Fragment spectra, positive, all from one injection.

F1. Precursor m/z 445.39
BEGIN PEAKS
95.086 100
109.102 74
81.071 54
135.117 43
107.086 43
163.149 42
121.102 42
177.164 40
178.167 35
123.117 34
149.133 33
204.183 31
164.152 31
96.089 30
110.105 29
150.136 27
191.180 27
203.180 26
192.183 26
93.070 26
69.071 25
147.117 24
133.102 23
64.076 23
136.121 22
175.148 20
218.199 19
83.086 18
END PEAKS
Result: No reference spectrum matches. No confident formula. Low-mass fragments fit 163.149 C12H19+, 149.133 C11H17+, 147.117 C11H15+, 135.117 C10H15+, 133.102 C10H13+, 123.117 C9H15+, 121.102 C9H13+, 109.102 C8H13+, 107.086 C8H11+, 95.086 C7H11+, 93.070 C7H9+, 83.086 C6H11+, 81.071 C6H9+, 69.071 C5H9+. Retention 7.8 min.

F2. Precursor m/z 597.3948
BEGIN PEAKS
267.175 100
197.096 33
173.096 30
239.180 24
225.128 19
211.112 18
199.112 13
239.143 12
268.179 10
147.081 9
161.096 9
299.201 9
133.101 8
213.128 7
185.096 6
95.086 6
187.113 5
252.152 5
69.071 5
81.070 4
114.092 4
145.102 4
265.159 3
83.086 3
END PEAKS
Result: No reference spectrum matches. No confident formula. Low-mass fragments fit 133.101 C10H13+, 95.086 C7H11+. Retention 7.8 min.

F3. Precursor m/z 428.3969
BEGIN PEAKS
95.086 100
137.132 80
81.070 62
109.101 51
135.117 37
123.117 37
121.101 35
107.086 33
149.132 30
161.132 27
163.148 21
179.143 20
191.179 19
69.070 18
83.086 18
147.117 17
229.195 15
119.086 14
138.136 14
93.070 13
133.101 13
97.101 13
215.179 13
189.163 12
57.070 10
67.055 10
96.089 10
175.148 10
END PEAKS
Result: C30H51O+; most likely C30H50O as [M+H]+. No structure assigned. Likely class: Prenol lipids. The selected precursor is its M+1 isotope peak. (p = 0.88). Retention 7.9 min.

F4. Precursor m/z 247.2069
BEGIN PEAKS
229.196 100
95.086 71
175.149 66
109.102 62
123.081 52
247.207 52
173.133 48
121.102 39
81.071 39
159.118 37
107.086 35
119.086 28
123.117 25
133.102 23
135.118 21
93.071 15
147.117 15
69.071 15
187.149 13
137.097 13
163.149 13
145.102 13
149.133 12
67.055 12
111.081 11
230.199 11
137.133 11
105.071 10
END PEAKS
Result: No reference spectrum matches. No confident formula. Low-mass fragments fit 163.149 C12H19+, 159.118 C12H15+, 147.117 C11H15+, 145.102 C11H13+, 137.133 C10H17+, 137.097 C9H13O+, 135.118 C10H15+, 133.102 C10H13+, 123.117 C9H15+, 111.081 C7H11O+. Retention 8.0 min.

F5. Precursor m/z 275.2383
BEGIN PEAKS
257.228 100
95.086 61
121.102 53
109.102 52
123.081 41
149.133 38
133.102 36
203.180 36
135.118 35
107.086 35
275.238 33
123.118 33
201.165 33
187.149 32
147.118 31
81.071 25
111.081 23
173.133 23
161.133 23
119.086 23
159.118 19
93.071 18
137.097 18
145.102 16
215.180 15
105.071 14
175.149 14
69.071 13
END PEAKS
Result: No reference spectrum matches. No confident formula. Low-mass fragments fit 173.133 C13H17+, 161.133 C12H17+, 149.133 C11H17+, 147.118 C11H15+, 137.097 C9H13O+, 135.118 C10H15+, 123.081 C8H11O+, 119.086 C9H11+. Retention 8.0 min.

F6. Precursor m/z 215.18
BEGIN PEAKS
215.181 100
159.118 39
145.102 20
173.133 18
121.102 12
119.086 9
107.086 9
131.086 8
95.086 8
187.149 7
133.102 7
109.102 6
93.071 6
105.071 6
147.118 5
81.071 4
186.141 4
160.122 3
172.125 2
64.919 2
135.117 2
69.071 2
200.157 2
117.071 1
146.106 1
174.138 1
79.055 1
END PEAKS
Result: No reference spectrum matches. No confident formula. Low-mass fragments fit 173.133 C13H17+, 145.102 C11H13+, 135.117 C10H15+, 131.086 C10H11+. Retention 8.1 min.

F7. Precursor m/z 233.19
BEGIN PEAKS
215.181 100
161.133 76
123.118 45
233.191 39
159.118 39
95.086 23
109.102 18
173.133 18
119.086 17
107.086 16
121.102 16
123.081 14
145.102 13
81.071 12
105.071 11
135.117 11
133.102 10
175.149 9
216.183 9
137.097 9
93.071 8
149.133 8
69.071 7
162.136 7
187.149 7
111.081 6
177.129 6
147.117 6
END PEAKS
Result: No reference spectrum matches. No confident formula. Low-mass fragments fit 147.117 C11H15+, 145.102 C11H13+, 135.117 C10H15+. Retention 8.1 min.

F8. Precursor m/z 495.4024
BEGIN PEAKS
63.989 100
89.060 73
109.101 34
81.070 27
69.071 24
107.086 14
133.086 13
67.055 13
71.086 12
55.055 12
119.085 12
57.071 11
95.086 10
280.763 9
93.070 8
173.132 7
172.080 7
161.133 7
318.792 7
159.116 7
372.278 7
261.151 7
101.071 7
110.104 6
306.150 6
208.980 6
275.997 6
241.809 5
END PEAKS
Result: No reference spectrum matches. No confident formula. Low-mass fragments fit 173.132 C13H17+, 161.133 C12H17+, 119.085 C9H11+, 109.101 C8H13+, 107.086 C8H11+, 101.071 C4H9N2O+, 95.086 C7H11+, 93.070 C7H9+, 89.060 C4H9O2+, 81.070 C6H9+, 71.086 C5H11+, 69.071 C5H9+, 67.055 C5H7+. Retention 8.1 min.

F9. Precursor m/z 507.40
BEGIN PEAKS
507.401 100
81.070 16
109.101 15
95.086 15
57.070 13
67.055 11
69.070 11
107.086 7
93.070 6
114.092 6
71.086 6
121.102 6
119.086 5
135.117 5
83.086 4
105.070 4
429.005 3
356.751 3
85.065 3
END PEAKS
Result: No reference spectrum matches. No confident formula. Low-mass fragments fit 135.117 C10H15+, 121.102 C9H13+, 119.086 C9H11+, 114.092 C6H12NO+, 109.101 C8H13+, 107.086 C8H11+, 105.070 C8H9+, 95.086 C7H11+, 93.070 C7H9+, 85.065 C5H9O+, 83.086 C6H11+, 81.070 C6H9+, 71.086 C5H11+, 69.070 C5H9+, 57.070 C4H9+. Retention 8.1 min.

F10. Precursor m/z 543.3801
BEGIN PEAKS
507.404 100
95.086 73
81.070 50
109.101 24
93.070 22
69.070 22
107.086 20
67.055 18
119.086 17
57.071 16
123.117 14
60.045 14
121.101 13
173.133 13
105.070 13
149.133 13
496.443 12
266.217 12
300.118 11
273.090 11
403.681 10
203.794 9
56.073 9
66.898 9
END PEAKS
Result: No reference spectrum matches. No confident formula. Low-mass fragments fit 173.133 C13H17+, 149.133 C11H17+, 123.117 C9H15+, 121.101 C9H13+, 119.086 C9H11+, 109.101 C8H13+, 107.086 C8H11+, 105.070 C8H9+, 95.086 C7H11+, 93.070 C7H9+, 81.070 C6H9+, 69.070 C5H9+, 67.055 C5H7+, 60.045 C2H6NO+. Retention 8.2 min.

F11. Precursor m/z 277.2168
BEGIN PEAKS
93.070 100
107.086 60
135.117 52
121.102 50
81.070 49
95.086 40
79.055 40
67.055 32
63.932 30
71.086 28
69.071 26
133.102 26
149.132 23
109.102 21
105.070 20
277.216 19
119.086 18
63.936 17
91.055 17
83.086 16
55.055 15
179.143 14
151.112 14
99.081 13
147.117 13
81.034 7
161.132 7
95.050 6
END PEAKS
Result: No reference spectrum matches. No confident formula. Low-mass fragments fit 161.132 C12H17+, 151.112 C10H15O+, 149.132 C11H17+, 147.117 C11H15+, 135.117 C10H15+, 133.102 C10H13+, 121.102 C9H13+, 119.086 C9H11+, 109.102 C8H13+, 107.086 C8H11+, 105.070 C8H9+, 99.081 C6H11O+, 95.086 C7H11+, 95.050 C6H7O+, 93.070 C7H9+, 91.055 C7H7+, 83.086 C6H11+, 81.070 C6H9+, 81.034 C5H5O+, 79.055 C6H7+, 71.086 C5H11+. Retention 8.5 min.

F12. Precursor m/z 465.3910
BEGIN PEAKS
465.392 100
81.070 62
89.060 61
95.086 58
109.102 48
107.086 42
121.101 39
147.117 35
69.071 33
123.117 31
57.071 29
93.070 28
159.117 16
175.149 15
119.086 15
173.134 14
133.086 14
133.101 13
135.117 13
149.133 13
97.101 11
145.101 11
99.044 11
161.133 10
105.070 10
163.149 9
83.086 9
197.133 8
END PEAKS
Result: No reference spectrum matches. No confident formula. Low-mass fragments fit 163.149 C12H19+, 161.133 C12H17+, 159.117 C12H15+, 149.133 C11H17+, 147.117 C11H15+, 145.101 C11H13+, 135.117 C10H15+, 133.101 C10H13+, 133.086 C6H13O3+, 123.117 C9H15+, 121.101 C9H13+, 119.086 C9H11+, 109.102 C8H13+, 107.086 C8H11+, 105.070 C8H9+, 99.044 C5H7O2+, 97.101 C7H13+, 95.086 C7H11+, 93.070 C7H9+, 89.060 C4H9O2+, 81.070 C6H9+. Retention 8.5 min.

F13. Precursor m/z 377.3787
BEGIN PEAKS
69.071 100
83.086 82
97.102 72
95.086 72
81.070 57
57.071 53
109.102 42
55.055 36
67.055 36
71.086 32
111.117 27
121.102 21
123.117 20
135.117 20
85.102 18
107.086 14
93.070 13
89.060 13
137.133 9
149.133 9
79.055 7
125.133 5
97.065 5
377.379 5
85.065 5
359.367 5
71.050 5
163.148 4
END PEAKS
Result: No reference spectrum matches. No confident formula. Low-mass fragments fit 149.133 C11H17+, 137.133 C10H17+, 135.117 C10H15+, 125.133 C9H17+, 123.117 C9H15+, 121.102 C9H13+, 111.117 C8H15+, 109.102 C8H13+, 107.086 C8H11+, 97.102 C7H13+, 97.065 C6H9O+, 95.086 C7H11+, 93.070 C7H9+, 89.060 C4H9O2+, 85.102 C6H13+, 83.086 C6H11+, 81.070 C6H9+, 79.055 C6H7+. Retention 8.5 min.

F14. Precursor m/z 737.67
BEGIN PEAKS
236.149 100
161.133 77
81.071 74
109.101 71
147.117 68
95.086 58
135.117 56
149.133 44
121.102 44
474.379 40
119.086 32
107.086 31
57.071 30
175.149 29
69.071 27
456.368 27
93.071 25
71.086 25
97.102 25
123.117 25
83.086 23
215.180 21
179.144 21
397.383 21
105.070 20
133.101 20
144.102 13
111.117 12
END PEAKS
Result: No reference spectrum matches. No confident formula. Low-mass fragments fit 161.133 C12H17+, 149.133 C11H17+, 147.117 C11H15+, 144.102 C7H14NO2+, 135.117 C10H15+, 133.101 C10H13+, 123.117 C9H15+, 121.102 C9H13+, 119.086 C9H11+, 111.117 C8H15+, 109.101 C8H13+, 107.086 C8H11+, 105.070 C8H9+, 97.102 C7H13+, 95.086 C7H11+, 93.071 C7H9+, 83.086 C6H11+, 81.071 C6H9+. Retention 8.6 min.

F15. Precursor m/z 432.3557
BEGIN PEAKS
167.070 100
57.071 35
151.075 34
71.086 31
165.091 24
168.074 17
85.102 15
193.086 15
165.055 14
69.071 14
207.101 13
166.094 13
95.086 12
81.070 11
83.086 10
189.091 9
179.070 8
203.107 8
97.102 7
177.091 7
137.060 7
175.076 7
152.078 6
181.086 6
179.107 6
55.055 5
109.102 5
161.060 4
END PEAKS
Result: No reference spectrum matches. No confident formula. Low-mass fragments fit 109.102 C8H13+, 97.102 C7H13+, 95.086 C7H11+, 85.102 C6H13+, 83.086 C6H11+, 81.070 C6H9+, 71.086 C5H11+, 69.071 C5H9+. Retention 9.0 min.

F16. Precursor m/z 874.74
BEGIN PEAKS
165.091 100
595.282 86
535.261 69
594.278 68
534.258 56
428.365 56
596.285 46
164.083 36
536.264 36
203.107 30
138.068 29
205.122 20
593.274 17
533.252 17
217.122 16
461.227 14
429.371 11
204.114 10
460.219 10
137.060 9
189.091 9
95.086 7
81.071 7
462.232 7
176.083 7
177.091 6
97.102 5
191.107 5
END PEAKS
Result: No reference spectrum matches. No confident formula. Low-mass fragments fit 97.102 C7H13+, 95.086 C7H11+, 81.071 C6H9+. Retention 10.1 min.

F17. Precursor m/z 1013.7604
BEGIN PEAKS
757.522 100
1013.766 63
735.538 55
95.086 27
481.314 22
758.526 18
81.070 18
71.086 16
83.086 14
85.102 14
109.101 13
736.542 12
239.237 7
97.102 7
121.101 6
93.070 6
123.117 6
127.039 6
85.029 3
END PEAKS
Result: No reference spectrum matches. No confident formula. Low-mass fragments fit 127.039 C6H7O3+, 123.117 C9H15+, 121.101 C9H13+, 109.101 C8H13+, 97.102 C7H13+, 95.086 C7H11+, 93.070 C7H9+, 85.102 C6H13+, 83.086 C6H11+, 81.070 C6H9+, 71.086 C5H11+. Retention 10.3 min.

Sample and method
Sample origin: Euphorbiaceae
Acquired on: Q-Exactive Plus
Study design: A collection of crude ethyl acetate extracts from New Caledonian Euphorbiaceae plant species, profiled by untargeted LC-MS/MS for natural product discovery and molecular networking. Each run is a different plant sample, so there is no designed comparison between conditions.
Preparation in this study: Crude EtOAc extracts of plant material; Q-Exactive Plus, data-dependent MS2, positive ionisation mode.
Material: plant crude extract
Method: Q-Exactive Plus, ddMS2, positive mode
Setting: New Caledonia
Extract: ethyl acetate
Title: New Caledonian Euphorbiaceae part1
Repository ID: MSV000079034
